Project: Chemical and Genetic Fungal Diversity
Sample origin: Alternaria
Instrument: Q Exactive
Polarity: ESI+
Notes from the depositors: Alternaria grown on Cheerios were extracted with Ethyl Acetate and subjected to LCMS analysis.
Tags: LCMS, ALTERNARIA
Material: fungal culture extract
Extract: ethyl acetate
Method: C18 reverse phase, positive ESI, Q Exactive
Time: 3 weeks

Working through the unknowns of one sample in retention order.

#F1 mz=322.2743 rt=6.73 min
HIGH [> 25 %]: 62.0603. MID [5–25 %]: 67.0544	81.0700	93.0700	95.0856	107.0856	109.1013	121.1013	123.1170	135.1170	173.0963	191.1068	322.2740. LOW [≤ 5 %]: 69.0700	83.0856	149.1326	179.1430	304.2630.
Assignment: Tentatively the lipid NAE 18:3 (C20H35NO2, [M+H]+). Estimated probability 0.96.
Annotated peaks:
  62.0603 C2H8NO+
  67.0544 C5H7+
  69.0700 C5H9+
  81.0700 C6H9+
  83.0856 C6H11+
  93.0700 C7H9+
  95.0856 C7H11+
  107.0856 C8H11+
  109.1013 C8H13+
  121.1013 C9H13+
  123.1170 C9H15+
  135.1170 C10H15+
  173.0963 C12H13O+
  179.1430 C12H19O+
  322.2740 precursor

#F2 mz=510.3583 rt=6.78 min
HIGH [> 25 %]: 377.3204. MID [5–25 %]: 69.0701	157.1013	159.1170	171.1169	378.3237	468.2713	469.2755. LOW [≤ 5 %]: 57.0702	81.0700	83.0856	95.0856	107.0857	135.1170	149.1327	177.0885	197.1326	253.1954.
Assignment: Tentative composition C32H48NO4+. Estimated probability 0.88.
Annotated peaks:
  69.0701 C5H9+
  157.1013 C12H13+
  159.1170 C12H15+
  171.1169 C13H15+
  377.3204 C28H41+

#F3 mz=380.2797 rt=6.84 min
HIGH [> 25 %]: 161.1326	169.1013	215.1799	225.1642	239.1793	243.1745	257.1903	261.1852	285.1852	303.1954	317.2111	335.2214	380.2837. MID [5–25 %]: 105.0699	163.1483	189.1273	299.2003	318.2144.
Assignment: C22H38NO4+; most likely C22H34O4 as [M+NH4]+. No structure assigned. A better scan would help confirm this. Estimated probability 0.79.
Annotated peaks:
  105.0699 C8H9+
  161.1326 C12H17+
  163.1483 C12H19+
  169.1013 C13H13+
  189.1273 C13H17O+
  215.1799 C16H23+
  261.1852 C17H25O2+
  285.1852 C19H25O2+ (C3H13NO2 lost)
  299.2003 C20H27O2+ (C2H11NO2 lost)
  303.1954 C19H27O3+ (C3H11NO lost)
  317.2111 C20H29O3+ (C2H9NO lost)
  335.2214 C20H31O4+ (C2H7N lost)
  380.2837 precursor

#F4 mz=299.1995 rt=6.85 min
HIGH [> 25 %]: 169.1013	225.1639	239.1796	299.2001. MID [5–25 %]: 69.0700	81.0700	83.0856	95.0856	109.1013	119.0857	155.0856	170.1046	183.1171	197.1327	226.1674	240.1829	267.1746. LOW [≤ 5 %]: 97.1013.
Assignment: Tentative composition C18H28NaO2+. Another ion of the same compound would help confirm this. Estimated probability 0.83.
Annotated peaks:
  69.0700 C5H9+
  81.0700 C6H9+
  83.0856 C6H11+
  95.0856 C7H11+
  97.1013 C7H13+
  109.1013 C8H13+
  119.0857 C9H11+
  155.0856 C12H11+
  197.1327 C15H17+
  225.1639 C17H21+ (CH7NaO2 lost)
  239.1796 C18H23+ (H5NaO2 lost)
  299.2001 precursor

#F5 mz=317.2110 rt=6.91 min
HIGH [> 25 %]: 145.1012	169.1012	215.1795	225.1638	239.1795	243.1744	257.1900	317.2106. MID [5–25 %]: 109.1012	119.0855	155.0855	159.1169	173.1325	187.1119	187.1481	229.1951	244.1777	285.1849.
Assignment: Tentative composition C20H29O3+. A better scan would help confirm this. Estimated probability 0.76.
Annotated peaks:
  109.1012 C8H13+
  119.0855 C9H11+
  145.1012 C11H13+
  155.0855 C12H11+
  159.1169 C12H15+
  169.1012 C13H13+
  173.1325 C13H17+
  187.1119 C13H15O+
  187.1481 C14H19+
  215.1795 C16H23+
  225.1638 C17H21+ (C3H8O3 lost)
  229.1951 C17H25+ (C3H4O3 lost)
  239.1795 C18H23+ (C2H6O3 lost)
  243.1744 C17H23O+ (C3H6O2 lost)
  257.1900 C18H25O+ (C2H4O2 lost)
  285.1849 C19H25O2+ (CH4O lost)
  317.2106 precursor

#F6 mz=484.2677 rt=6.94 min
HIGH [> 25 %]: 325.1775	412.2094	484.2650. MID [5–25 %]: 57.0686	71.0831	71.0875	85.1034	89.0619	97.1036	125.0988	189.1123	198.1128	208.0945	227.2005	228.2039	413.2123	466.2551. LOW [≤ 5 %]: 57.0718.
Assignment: Ranked ion formulas (unconfirmed): C21H43NO9P+ (score 0.72, explains 52%). Top candidate: [M+H]+ of C21H42NO9P. If C21H43NO9P+: main product ions: 466.2551 C21H41NO8P+, 412.2094 C17H35NO8P+, 325.1775 C14H30O6P+, 227.2005 C14H27O2+, 198.1128 C10H16NO3+, 189.1123 C9H17O4+. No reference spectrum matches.

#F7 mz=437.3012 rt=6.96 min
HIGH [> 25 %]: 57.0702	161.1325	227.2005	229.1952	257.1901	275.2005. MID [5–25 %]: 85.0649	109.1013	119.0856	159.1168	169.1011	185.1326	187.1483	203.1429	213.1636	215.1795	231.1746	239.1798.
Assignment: C24H41N2O5+; most likely C24H37NO5 as [M+NH4]+. No structure assigned. Estimated probability 0.82.
Annotated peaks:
  57.0702 C4H9+
  85.0649 C5H9O+
  109.1013 C8H13+
  119.0856 C9H11+
  159.1168 C12H15+
  161.1325 C12H17+
  169.1011 C13H13+
  185.1326 C14H17+
  187.1483 C14H19+
  203.1429 C14H19O+
  213.1636 C16H21+
  215.1795 C16H23+
  227.2005 C14H27O2+
  229.1952 C17H25+
  231.1746 C16H23O+
  239.1798 C18H23+
  257.1901 C18H25O+
  275.2005 C18H27O2+

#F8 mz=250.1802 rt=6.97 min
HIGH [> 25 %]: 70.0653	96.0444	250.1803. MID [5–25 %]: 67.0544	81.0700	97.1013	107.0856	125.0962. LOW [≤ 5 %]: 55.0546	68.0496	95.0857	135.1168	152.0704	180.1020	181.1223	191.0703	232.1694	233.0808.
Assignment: [M+H]+ of C15H23NO2; best candidate, uncertain: 1-(2,3-dihydro-1H-pyrrol-1-yl)-2-methyldec-8-ene-1,3-dione, CC=CCCCCC(=O)C(C)C(=O)N1C=CCC1. Likely class: Organooxygen compounds. Estimated probability 0.51.
Chance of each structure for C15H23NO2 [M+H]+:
  1-(2,3-dihydro-1H-pyrrol-1-yl)-2-methyldec-8-ene-1,3-dione, CC=CCCCCC(=O)C(C)C(=O)N1C=CCC1 51%
  other 49%
Annotated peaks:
  55.0546 C4H7+
  67.0544 C5H7+
  70.0653 C4H8N+
  81.0700 C6H9+
  95.0857 C7H11+
  96.0444 C5H6NO+
  97.1013 C7H13+
  107.0856 C8H11+
  125.0962 C8H13O+
  135.1168 C10H15+
  181.1223 C11H17O2+ (C4H7N lost)
  232.1694 C15H22NO+ (H2O lost)
  250.1803 precursor

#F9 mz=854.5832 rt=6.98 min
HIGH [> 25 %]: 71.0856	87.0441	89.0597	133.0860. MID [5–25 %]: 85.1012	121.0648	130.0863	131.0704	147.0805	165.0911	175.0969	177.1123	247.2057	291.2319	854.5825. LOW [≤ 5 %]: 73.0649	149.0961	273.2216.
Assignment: Tentatively CCCCCCCCCc1ccc(OCCOCCOCCOCCOCCOCCOCCOCCOCCOCCOCCOCCOCCOCCO)cc1 or a related isomer (C43H80O15, [M+NH4]+). Likely class: Phenol ethers. Estimated probability 0.52.
Chance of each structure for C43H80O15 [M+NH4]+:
  CCCCCCCCCc1ccc(OCCOCCOCCOCCOCCOCCOCCOCCOCCOCCOCCOCCOCCOCCO)cc1 33%
  CCC(C)CCC(CC)c1ccc(OCCOCCOCCOCCOCCOCCOCCOCCOCCOCCOCCOCCOCCOCCO)cc1 6%
  CCCCCCC(C)(C)c1ccc(OCCOCCOCCOCCOCCOCCOCCOCCOCCOCCOCCOCCOCCOCCO)cc1 4%
  other 57%
Annotated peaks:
  71.0856 C5H11+
  85.1012 C6H13+
  87.0441 C4H7O2+
  89.0597 C4H9O2+
  121.0648 C8H9O+
  131.0704 C6H11O3+
  133.0860 C6H13O3+
  147.0805 C10H11O+
  149.0961 C10H13O+
  165.0911 C10H13O2+
  175.0969 C8H15O4+
  177.1123 C8H17O4+
  247.2057 C17H27O+
  291.2319 C19H31O2+
  854.5825 precursor

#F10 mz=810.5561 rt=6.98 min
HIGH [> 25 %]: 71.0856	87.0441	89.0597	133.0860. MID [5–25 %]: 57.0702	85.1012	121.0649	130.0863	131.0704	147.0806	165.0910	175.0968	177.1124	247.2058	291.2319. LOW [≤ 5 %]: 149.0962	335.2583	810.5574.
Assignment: Tentatively CCCCCCCCCc1ccc(OCCOCCOCCOCCOCCOCCOCCOCCOCCOCCOCCOCCOCCO)cc1 or a related isomer (C41H76O14, [M+NH4]+). Estimated probability 0.52.
Chance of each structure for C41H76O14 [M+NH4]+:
  CCCCCCCCCc1ccc(OCCOCCOCCOCCOCCOCCOCCOCCOCCOCCOCCOCCOCCO)cc1 23%
  CCCCCCC(C)(C)c1ccc(OCCOCCOCCOCCOCCOCCOCCOCCOCCOCCOCCOCCOCCO)cc1 5%
  CCC(C)CCC(CC)c1ccc(OCCOCCOCCOCCOCCOCCOCCOCCOCCOCCOCCOCCOCCO)cc1 5%
  CCCCCC(C)(CC)c1ccc(OCCOCCOCCOCCOCCOCCOCCOCCOCCOCCOCCOCCOCCO)cc1 3%
  other 64%
Annotated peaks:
  57.0702 C4H9+
  71.0856 C5H11+
  85.1012 C6H13+
  87.0441 C4H7O2+
  89.0597 C4H9O2+
  121.0649 C8H9O+
  131.0704 C6H11O3+
  133.0860 C6H13O3+
  147.0806 C10H11O+
  165.0910 C10H13O2+
  175.0968 C8H15O4+
  177.1124 C8H17O4+
  247.2058 C17H27O+
  291.2319 C19H31O2+
  810.5574 precursor

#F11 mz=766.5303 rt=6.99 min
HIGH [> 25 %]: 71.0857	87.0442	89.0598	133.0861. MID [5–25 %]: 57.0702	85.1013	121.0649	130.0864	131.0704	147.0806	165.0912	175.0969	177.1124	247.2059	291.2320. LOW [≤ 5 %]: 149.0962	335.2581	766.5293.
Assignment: Tentatively CCCCCCCCCc1ccc(OCCOCCOCCOCCOCCOCCOCCOCCOCCOCCOCCOCCO)cc1 or a related isomer (C39H72O13, [M+NH4]+). Estimated probability 0.52.
Chance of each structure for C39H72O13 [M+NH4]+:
  CCCCCCCCCc1ccc(OCCOCCOCCOCCOCCOCCOCCOCCOCCOCCOCCOCCO)cc1 33%
  CCCCCCC(C)(C)c1ccc(OCCOCCOCCOCCOCCOCCOCCOCCOCCOCCOCCOCCO)cc1 4%
  other 63%
Annotated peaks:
  57.0702 C4H9+
  71.0857 C5H11+
  85.1013 C6H13+
  87.0442 C4H7O2+
  89.0598 C4H9O2+
  121.0649 C8H9O+
  131.0704 C6H11O3+
  133.0861 C6H13O3+
  147.0806 C10H11O+
  149.0962 C10H13O+
  165.0912 C10H13O2+
  175.0969 C8H15O4+
  177.1124 C8H17O4+
  247.2059 C17H27O+
  291.2320 C19H31O2+
  335.2581 C21H35O3+
  766.5293 precursor

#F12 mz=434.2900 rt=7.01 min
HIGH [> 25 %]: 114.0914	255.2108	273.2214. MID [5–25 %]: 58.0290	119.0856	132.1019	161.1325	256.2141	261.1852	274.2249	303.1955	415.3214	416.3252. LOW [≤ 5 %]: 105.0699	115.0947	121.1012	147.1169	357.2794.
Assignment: Tentative composition C25H40NO5+. Estimated probability 0.85.
Annotated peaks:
  58.0290 C2H4NO+
  114.0914 C6H12NO+
  119.0856 C9H11+
  121.1012 C9H13+
  132.1019 C6H14NO2+
  147.1169 C11H15+
  161.1325 C12H17+
  255.2108 C19H27+
  261.1852 C17H25O2+
  273.2214 C19H29O+
  303.1955 C19H27O3+

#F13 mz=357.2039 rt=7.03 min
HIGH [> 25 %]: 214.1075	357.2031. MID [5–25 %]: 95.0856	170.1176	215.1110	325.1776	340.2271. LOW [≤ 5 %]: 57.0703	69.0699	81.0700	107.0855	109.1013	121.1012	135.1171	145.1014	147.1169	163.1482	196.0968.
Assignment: Composition C20H30NaO4+; not identified further. Another ion of the same compound would help confirm this.

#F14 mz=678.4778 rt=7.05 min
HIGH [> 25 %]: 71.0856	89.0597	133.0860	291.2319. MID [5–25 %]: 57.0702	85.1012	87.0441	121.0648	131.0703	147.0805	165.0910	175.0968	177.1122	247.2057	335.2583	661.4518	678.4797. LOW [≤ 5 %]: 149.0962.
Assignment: Tentatively CCCCCCCCCc1ccc(OCCOCCOCCOCCOCCOCCOCCOCCOCCOCCO)cc1 or a related isomer (C35H64O11, [M+NH4]+). Likely class: Phenol ethers. Estimated probability 0.52.
Chance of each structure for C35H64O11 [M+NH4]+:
  CCCCCCCCCc1ccc(OCCOCCOCCOCCOCCOCCOCCOCCOCCOCCO)cc1 18%
  CCCCCCC(C)(C)c1ccc(OCCOCCOCCOCCOCCOCCOCCOCCOCCOCCO)cc1 14%
  CC(C)CC(C)CC(C)c1ccc(OCCOCCOCCOCCOCCOCCOCCOCCOCCOCCO)cc1 6%
  other 62%
Annotated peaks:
  57.0702 C4H9+
  71.0856 C5H11+
  85.1012 C6H13+
  87.0441 C4H7O2+
  89.0597 C4H9O2+
  121.0648 C8H9O+
  131.0703 C6H11O3+
  133.0860 C6H13O3+
  147.0805 C10H11O+
  149.0962 C10H13O+
  165.0910 C10H13O2+
  175.0968 C8H15O4+
  177.1122 C8H17O4+
  247.2057 C17H27O+
  291.2319 C19H31O2+
  335.2583 C21H35O3+
  661.4518 C35H65O11+ (NH3 lost)
  678.4797 precursor

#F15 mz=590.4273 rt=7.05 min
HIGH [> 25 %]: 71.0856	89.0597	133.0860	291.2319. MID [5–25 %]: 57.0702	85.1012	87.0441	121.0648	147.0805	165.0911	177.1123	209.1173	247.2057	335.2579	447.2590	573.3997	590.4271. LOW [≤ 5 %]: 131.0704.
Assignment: Tentatively CCCCCCCCCc1ccc(OCCOCCOCCOCCOCCOCCOCCOCCO)cc1 or a related isomer (C31H56O9, [M+NH4]+). Estimated probability 0.52.
Chance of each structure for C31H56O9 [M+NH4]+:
  CCCCCCCCCc1ccc(OCCOCCOCCOCCOCCOCCOCCOCCO)cc1 30%
  CCCCCCC(C)(C)c1ccc(OCCOCCOCCOCCOCCOCCOCCOCCO)cc1 20%
  other 50%
Annotated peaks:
  57.0702 C4H9+
  71.0856 C5H11+
  85.1012 C6H13+
  87.0441 C4H7O2+
  121.0648 C8H9O+
  131.0704 C6H11O3+
  147.0805 C10H11O+
  165.0911 C10H13O2+
  209.1173 C12H17O3+
  247.2057 C17H27O+
  291.2319 C19H31O2+
  447.2590 C22H39O9+
  573.3997 C31H57O9+ (NH3 lost)
  590.4271 precursor
